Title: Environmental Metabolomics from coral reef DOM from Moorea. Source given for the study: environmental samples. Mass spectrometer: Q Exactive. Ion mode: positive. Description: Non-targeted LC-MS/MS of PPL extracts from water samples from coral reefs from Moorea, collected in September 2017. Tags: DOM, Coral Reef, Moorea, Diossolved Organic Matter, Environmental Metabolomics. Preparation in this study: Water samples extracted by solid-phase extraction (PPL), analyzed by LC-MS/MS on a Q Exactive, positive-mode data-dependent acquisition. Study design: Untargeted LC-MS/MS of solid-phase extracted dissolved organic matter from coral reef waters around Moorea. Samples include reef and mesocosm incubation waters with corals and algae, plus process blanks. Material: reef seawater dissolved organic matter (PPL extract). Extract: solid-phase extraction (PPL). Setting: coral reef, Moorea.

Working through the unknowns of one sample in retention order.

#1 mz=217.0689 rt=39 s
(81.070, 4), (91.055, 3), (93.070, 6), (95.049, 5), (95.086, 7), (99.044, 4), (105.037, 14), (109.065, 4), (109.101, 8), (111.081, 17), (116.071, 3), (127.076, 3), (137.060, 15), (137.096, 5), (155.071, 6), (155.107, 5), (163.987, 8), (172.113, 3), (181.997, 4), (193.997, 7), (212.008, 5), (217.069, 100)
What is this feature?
By mass alone: 111.081 C7H11O+, 109.065 C7H9O+, 99.044 C5H7O2+, 95.049 C6H7O+, 93.070 C7H9+, 91.055 C7H7+, 81.070 C6H9+. Often a marker: 91.055 (benzyl or tropylium); isomers are possible.

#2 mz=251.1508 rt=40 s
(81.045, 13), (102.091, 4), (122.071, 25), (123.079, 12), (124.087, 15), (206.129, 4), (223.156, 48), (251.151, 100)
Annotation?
By mass alone: 124.087 C6H10N3+, 122.071 C6H8N3+, 102.091 C5H12NO+, 81.045 C4H5N2+.

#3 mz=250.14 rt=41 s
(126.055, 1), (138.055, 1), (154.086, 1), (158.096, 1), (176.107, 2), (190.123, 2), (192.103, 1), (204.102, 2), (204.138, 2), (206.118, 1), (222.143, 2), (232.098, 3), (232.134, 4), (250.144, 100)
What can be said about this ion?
By mass alone: 154.086 C8H12NO2+, 126.055 C6H8NO2+.

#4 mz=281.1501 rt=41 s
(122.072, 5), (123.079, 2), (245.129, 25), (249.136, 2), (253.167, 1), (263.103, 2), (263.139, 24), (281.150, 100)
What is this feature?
By mass alone: 122.072 C6H8N3+.

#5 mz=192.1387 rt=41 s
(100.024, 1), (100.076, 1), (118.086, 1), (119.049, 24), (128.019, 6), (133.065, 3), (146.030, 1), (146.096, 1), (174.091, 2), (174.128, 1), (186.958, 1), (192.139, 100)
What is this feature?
By mass alone: 174.128 C12H16N+, 146.096 C10H12N+, 100.076 C5H10NO+.

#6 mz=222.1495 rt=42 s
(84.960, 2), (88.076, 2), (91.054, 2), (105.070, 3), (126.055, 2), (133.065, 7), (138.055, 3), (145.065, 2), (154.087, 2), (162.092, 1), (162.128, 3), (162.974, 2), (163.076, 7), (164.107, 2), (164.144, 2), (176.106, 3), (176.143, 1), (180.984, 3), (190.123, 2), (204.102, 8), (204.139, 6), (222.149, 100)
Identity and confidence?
By mass alone: 164.144 C11H18N+, 164.107 C10H14NO+, 162.128 C11H16N+, 154.087 C8H12NO2+, 138.055 C7H8NO2+, 126.055 C6H8NO2+, 105.070 C8H9+, 91.054 C7H7+, 88.076 C4H10NO+. Often a marker: 91.054 (benzyl or tropylium); isomers are possible.

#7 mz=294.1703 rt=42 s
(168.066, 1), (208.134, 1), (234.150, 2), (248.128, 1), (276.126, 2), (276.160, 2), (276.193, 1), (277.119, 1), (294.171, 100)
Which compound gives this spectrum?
By mass alone: 168.066 C8H10NO3+.

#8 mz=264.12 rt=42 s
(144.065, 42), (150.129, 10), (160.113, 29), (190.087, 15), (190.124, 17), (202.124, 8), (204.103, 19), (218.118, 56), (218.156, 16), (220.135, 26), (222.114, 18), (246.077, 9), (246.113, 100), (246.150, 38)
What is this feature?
By mass alone: 144.065 C6H10NO3+.
